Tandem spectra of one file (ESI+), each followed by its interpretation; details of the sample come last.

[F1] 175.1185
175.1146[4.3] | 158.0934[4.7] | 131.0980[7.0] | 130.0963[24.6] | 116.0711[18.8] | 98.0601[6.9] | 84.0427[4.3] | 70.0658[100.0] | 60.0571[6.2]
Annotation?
[M+H]+ of C6H14N4O2, probably Arginine, NC(N)=NCCCC(N)C(=O)O. Likely class: Carboxylic acids and derivatives. Observed at 0.2 min.
Fragment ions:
- 70.0658: C4H8N+
- 98.0601: C5H8NO+ (CH7N3O lost)
- 116.0711: C5H10NO2+ (piece *CCCC(N)C(=O)O)
- 130.0963: C5H12N3O+ (CH3NO lost)
Ranked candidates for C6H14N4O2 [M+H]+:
- Arginine, NC(N)=NCCCC(N)C(=O)O 84%
- none of these 16%

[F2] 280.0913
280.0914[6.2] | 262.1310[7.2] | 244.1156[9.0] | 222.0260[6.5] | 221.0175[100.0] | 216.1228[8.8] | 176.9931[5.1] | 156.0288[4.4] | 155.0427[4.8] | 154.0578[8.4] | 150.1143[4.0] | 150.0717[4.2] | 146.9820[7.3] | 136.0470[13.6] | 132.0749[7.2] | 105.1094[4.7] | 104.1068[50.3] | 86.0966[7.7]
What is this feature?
Tentatively Glycero-3-phosphocholine, C[N+](C)(C)CCOP(=O)([O-])OCC(O)CO (C8H20NO6P, [M+Na]+). Observed at 0.2 min.
Fragment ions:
- 86.0966: C5H12N+
- 104.1068: C5H14NO+
- 146.9820: C2H5NaO4P+
- 221.0175: C5H11NaO6P+ (C3H9N lost)
- 280.0914: precursor
Ranked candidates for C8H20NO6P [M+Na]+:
- Glycero-3-phosphocholine, C[N+](C)(C)CCOP(=O)([O-])OCC(O)CO 65%
- beta-glycerylphosphocholine, C[N+](C)(C)CCOP(=O)([O-])OC(CO)CO 10%
- none of these 25%

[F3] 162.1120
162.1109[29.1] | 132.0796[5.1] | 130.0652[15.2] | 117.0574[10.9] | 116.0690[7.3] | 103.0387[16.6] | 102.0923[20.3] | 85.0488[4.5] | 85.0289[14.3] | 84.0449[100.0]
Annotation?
The ion is C7H16NO3+. This scan alone may not settle the call. Observed at 0.3 min.
Fragment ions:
- 84.0449: C4H6NO+ (C3H10O2 lost)
- 85.0289: C4H5O2+ (C3H11NO lost)
- 103.0387: C4H7O3+ (C3H9N lost)
- 162.1109: precursor

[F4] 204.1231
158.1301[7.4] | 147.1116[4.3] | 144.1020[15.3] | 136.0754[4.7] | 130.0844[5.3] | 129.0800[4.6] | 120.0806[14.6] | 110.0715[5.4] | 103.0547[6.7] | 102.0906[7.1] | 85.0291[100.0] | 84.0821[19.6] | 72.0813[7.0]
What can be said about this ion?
Tentatively Acetylcarnitine, CC(=O)OC(CC(=O)O)C[N+](C)(C)C or a related isomer (C9H18NO4, [M]+). This scan alone may not settle the call. Observed at 0.3 min.
Fragment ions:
- 72.0813: C4H10N+
- 85.0291: C4H5O2+
- 102.0906: C5H12NO+
- 103.0547: C8H7+
- 136.0754: C8H10NO+ (CH8O3 lost)
- 144.1020: C7H14NO2+ (C2H4O2 lost)
Ranked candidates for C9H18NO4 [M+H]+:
- Acetylcarnitine, CC(=O)OC(CC(=O)O)C[N+](C)(C)C 30%
- none of these 70%

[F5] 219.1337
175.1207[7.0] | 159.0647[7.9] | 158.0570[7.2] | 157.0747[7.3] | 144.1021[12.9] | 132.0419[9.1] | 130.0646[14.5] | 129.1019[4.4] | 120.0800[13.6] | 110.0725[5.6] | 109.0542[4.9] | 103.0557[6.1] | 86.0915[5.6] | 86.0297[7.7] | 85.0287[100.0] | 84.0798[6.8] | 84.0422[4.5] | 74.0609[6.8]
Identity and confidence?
C9H19N2O4+; most likely C9H18N2O4 as [M+H]+. No structure assigned. Likely class: Carboxylic acids and derivatives. This scan alone may not settle the call. Observed at 0.4 min.
Fragment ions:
- 84.0798: C5H10N+
- 85.0287: C4H5O2+
- 129.1019: C6H13N2O+ (C3H6O3 lost)
- 130.0646: C9H8N+ (H11NO4 lost)
- 144.1021: C7H14NO2+ (C2H5NO2 lost)
- 159.0647: C7H11O4+ (C2H8N2 lost)
Ranked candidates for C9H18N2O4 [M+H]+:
- Serylleucine, CC(C)CC(NC(=O)C(N)CO)C(=O)O 16%
- Ser-Ile, CCC(C)C(NC(=O)C(N)CO)C(=O)O 5%
- Leu-Ser, CC(C)CC(N)C(=O)NC(CO)C(=O)O 3%
- none of these 76%

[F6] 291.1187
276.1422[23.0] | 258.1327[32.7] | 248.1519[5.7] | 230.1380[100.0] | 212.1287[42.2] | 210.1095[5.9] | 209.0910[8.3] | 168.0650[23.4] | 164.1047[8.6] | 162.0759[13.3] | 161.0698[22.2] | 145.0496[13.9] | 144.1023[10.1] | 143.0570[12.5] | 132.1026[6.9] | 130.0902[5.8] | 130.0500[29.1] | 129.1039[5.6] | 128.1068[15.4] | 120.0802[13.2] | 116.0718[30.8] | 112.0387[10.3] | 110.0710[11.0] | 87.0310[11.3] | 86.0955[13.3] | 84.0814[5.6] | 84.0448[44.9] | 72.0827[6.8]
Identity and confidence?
C11H19N2O7+; most likely C11H18N2O7 as [M+H]+. No structure assigned. Observed at 0.4 min.

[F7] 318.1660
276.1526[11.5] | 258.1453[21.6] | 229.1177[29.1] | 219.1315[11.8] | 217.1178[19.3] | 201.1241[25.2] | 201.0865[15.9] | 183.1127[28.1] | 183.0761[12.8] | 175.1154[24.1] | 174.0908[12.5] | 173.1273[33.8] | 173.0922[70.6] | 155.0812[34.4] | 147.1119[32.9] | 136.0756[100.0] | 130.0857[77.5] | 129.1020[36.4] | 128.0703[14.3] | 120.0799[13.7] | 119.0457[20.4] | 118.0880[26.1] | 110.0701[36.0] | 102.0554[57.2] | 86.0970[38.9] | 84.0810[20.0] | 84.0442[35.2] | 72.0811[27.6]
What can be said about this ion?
C13H24N3O6+; most likely C13H23N3O6 as [M+H]+. No structure assigned. Observed at 0.5 min.
Fragment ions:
- 72.0811: C4H10N+
- 84.0442: C4H6NO+
- 84.0810: C5H10N+
- 86.0970: C5H12N+
- 102.0554: C4H8NO2+
- 110.0701: C5H8N3+
- 119.0457: C3H7N2O3+
- 128.0703: C6H10NO2+
- 129.1020: C6H13N2O+
- 130.0857: C6H12NO2+
- 136.0756: C8H10NO+
- 147.1119: C6H15N2O2+
- 155.0812: C7H11N2O2+
- 173.0922: C7H13N2O3+
- 173.1273: C8H17N2O2+
- 174.0908: C11H12NO+
- 183.0761: C8H11N2O3+
- 183.1127: C9H15N2O2+
- 201.0865: C8H13N2O4+
- 217.1178: C9H17N2O4+
- 229.1177: C10H17N2O4+ (C3H7NO2 lost)
- 258.1453: C11H20N3O4+ (C2H4O2 lost)
Ranked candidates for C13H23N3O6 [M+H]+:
- Glu-Ala-Val, CC(NC(=O)C(N)CCC(=O)O)C(=O)NC(C(=O)O)C(C)C 12%
- Ala-Glu-Val, CC(N)C(=O)NC(CCC(=O)O)C(=O)NC(C(=O)O)C(C)C 3%
- none of these 85%

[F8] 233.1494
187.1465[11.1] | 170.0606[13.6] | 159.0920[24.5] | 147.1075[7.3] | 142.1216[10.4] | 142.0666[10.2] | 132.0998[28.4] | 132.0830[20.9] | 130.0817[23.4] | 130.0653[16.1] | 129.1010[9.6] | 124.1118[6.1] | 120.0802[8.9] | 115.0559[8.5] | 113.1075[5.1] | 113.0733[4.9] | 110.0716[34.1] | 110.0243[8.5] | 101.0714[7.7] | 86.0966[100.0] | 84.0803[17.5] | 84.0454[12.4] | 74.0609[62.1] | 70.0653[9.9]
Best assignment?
Tentative composition C10H21N2O4+. This scan alone may not settle the call. Observed at 0.6 min.

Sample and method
Sample origin: Mus musculus
Acquired on: impact
Method: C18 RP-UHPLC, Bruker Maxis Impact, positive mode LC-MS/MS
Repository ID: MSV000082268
